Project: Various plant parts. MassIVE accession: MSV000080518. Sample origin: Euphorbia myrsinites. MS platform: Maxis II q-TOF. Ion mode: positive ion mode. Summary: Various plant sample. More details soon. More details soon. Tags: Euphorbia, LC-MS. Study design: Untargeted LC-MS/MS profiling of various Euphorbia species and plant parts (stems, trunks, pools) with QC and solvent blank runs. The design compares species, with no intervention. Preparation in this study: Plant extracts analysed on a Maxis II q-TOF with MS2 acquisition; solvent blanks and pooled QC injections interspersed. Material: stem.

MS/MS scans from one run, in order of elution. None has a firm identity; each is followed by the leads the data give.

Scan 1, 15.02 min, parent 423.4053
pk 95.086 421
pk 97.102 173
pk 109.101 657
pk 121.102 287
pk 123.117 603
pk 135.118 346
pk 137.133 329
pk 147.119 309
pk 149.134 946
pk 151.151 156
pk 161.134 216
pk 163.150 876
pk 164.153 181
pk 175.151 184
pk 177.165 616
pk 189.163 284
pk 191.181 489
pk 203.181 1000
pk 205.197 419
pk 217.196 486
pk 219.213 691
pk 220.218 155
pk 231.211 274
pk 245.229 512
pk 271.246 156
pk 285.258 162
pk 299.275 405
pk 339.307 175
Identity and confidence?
By mass alone: 149.134 C11H17+, 137.133 C10H17+, 135.118 C10H15+, 121.102 C9H13+, 97.102 C7H13+, 95.086 C7H11+.

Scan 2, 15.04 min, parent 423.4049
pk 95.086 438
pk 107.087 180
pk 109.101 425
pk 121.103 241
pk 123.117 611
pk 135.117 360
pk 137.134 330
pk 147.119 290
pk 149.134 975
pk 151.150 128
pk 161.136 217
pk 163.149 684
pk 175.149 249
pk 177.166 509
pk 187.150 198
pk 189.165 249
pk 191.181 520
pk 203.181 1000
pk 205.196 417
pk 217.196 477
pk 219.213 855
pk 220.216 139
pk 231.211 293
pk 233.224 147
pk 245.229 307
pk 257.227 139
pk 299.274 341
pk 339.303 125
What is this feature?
By mass alone: 163.149 C12H19+, 135.117 C10H15+, 123.117 C9H15+, 121.103 C9H13+, 107.087 C8H11+.

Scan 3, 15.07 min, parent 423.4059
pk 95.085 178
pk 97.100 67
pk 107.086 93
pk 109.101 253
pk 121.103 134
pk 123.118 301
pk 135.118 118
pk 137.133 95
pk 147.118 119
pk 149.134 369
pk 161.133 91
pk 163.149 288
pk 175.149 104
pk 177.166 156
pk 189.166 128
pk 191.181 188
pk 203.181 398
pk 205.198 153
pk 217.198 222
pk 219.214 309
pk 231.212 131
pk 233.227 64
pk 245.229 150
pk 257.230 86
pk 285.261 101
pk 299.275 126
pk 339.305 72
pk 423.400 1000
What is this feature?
By mass alone: 163.149 C12H19+, 149.134 C11H17+, 137.133 C10H17+, 135.118 C10H15+, 123.118 C9H15+, 121.103 C9H13+, 107.086 C8H11+, 97.100 C7H13+.

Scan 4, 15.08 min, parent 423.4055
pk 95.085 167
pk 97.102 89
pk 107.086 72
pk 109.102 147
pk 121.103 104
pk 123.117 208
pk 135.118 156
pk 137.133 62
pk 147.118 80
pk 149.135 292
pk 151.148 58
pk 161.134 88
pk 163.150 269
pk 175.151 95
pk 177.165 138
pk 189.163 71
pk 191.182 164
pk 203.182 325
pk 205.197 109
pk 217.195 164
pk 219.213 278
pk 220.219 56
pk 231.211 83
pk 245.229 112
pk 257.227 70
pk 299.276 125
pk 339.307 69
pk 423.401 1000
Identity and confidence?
By mass alone: 151.148 C11H19+, 137.133 C10H17+, 135.118 C10H15+, 123.117 C9H15+, 109.102 C8H13+, 107.086 C8H11+, 97.102 C7H13+.

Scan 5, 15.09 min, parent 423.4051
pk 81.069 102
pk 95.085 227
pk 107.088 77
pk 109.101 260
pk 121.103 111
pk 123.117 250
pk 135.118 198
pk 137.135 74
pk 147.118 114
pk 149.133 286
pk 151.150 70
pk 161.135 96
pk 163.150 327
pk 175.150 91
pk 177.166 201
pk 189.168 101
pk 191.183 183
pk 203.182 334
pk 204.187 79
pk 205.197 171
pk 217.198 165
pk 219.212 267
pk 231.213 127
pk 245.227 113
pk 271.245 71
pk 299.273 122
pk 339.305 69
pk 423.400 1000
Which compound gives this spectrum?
By mass alone: 149.133 C11H17+, 135.118 C10H15+, 123.117 C9H15+.

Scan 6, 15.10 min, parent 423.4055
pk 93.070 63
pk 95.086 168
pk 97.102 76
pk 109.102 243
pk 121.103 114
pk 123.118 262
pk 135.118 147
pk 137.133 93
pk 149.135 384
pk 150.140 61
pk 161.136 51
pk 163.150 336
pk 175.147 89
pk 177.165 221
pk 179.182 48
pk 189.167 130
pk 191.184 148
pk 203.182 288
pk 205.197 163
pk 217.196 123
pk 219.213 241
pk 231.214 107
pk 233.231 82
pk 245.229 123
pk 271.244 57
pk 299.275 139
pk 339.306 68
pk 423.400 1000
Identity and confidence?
By mass alone: 137.133 C10H17+, 135.118 C10H15+, 123.118 C9H15+, 109.102 C8H13+, 97.102 C7H13+, 95.086 C7H11+, 93.070 C7H9+.

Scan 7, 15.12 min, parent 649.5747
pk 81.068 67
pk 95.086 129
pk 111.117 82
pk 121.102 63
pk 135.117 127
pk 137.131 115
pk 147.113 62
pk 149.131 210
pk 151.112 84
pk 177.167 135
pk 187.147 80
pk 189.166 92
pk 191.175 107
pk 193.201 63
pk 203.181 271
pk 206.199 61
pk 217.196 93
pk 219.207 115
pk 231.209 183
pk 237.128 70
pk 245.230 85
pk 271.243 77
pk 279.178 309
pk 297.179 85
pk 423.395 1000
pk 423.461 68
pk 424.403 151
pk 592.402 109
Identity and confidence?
By mass alone: 135.117 C10H15+, 121.102 C9H13+, 111.117 C8H15+, 95.086 C7H11+.

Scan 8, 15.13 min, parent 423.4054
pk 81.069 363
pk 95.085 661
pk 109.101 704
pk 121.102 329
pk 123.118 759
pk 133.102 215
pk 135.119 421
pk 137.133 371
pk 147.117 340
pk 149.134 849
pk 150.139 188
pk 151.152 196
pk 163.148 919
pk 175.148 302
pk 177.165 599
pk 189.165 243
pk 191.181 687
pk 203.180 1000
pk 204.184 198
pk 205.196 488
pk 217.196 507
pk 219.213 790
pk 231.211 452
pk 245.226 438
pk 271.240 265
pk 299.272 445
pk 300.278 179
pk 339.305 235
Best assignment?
By mass alone: 137.133 C10H17+, 123.118 C9H15+, 121.102 C9H13+.

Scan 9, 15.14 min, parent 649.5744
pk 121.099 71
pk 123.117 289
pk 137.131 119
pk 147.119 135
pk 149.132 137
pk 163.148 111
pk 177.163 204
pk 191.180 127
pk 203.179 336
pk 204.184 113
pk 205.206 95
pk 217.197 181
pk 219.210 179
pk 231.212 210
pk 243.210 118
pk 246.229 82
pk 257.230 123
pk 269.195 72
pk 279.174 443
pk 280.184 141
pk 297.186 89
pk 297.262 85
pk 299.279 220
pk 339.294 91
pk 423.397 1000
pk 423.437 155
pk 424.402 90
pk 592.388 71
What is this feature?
By mass alone: 123.117 C9H15+.

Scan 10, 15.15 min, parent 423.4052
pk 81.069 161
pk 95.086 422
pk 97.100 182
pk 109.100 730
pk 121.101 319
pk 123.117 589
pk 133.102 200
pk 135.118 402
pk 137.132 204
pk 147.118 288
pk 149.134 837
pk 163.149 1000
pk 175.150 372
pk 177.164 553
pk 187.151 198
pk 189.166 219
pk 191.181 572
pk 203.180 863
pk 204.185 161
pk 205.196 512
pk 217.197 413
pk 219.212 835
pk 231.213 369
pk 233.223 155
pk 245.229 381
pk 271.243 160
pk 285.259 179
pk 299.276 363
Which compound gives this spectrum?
By mass alone: 163.149 C12H19+, 149.134 C11H17+, 135.118 C10H15+, 97.100 C7H13+, 95.086 C7H11+.

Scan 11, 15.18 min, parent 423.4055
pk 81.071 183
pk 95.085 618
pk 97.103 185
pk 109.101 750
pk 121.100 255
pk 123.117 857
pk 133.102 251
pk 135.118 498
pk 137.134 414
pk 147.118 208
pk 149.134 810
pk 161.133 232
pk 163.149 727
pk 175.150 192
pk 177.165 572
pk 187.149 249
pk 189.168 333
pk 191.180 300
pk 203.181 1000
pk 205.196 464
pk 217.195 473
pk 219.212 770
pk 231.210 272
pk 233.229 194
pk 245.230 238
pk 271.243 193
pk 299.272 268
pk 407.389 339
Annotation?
By mass alone: 163.149 C12H19+, 135.118 C10H15+, 81.071 C6H9+.

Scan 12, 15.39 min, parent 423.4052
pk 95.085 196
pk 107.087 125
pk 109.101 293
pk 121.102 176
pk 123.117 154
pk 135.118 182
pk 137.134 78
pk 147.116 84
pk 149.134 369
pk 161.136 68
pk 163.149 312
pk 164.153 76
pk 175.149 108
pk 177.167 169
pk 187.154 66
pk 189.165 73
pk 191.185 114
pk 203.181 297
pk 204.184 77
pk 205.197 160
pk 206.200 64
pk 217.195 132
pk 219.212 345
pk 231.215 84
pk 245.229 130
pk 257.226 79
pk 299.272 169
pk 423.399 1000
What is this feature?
By mass alone: 163.149 C12H19+, 149.134 C11H17+, 137.134 C10H17+, 135.118 C10H15+, 121.102 C9H13+, 107.087 C8H11+.

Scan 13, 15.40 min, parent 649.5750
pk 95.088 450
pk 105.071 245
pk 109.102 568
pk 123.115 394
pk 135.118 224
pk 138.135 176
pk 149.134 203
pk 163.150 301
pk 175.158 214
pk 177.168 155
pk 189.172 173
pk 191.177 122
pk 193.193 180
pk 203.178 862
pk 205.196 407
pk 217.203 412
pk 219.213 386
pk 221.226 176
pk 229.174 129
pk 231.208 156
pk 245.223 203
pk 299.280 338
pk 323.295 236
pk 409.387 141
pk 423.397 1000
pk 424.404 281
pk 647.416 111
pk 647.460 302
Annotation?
By mass alone: 149.134 C11H17+, 135.118 C10H15+, 109.102 C8H13+.

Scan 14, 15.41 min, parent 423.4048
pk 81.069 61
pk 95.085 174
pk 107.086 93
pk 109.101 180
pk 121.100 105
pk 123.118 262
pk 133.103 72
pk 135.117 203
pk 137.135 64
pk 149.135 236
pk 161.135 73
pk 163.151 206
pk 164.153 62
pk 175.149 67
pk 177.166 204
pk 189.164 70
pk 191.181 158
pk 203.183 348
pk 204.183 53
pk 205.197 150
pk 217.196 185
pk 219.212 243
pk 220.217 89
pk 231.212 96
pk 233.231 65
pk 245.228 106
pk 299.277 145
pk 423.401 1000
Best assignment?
By mass alone: 135.117 C10H15+, 123.118 C9H15+.

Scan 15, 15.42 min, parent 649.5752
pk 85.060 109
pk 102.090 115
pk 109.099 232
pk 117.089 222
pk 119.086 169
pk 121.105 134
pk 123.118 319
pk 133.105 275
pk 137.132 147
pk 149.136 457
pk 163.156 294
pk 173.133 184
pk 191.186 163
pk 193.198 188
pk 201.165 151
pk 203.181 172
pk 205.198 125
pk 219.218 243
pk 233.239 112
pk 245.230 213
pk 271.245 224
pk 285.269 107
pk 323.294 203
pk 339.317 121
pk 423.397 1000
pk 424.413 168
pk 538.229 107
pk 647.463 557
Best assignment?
By mass alone: 163.156 C6H19N4O+, 123.118 C9H15+.

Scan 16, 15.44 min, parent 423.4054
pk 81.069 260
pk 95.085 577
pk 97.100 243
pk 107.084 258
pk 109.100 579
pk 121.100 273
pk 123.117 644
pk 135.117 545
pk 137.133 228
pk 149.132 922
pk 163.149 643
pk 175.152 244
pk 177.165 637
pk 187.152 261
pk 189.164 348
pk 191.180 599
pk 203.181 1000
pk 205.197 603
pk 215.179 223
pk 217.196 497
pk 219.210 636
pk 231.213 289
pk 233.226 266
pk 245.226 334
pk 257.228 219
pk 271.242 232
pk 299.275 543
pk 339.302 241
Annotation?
By mass alone: 163.149 C12H19+, 137.133 C10H17+, 135.117 C10H15+, 97.100 C7H13+.

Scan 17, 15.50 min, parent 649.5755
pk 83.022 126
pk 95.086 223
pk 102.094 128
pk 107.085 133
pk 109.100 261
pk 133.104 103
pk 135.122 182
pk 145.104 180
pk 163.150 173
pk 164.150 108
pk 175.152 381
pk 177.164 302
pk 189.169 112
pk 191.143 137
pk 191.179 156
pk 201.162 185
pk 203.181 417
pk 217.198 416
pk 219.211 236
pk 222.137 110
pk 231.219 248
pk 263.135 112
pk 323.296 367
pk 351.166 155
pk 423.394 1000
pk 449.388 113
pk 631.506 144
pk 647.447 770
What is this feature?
By mass alone: 163.150 C12H19+, 95.086 C7H11+, 83.022 C3H3N2O+.

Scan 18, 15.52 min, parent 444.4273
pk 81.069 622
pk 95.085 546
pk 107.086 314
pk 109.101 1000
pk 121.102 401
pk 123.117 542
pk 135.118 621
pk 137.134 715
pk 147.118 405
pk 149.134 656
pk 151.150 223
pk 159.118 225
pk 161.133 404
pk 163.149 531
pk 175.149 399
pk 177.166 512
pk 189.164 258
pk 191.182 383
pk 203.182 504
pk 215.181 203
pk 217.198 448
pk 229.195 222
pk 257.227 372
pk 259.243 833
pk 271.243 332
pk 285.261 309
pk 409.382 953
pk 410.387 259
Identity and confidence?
By mass alone: 163.149 C12H19+, 135.118 C10H15+, 121.102 C9H13+, 109.101 C8H13+.

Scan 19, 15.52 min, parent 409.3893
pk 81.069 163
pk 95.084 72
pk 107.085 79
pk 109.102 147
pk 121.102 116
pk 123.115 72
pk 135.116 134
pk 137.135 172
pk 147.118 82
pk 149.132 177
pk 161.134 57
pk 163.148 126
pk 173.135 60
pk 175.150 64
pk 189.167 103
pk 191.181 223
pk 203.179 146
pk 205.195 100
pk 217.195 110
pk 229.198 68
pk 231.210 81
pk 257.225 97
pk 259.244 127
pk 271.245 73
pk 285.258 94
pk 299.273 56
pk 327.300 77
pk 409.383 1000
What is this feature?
By mass alone: 121.102 C9H13+, 109.102 C8H13+.
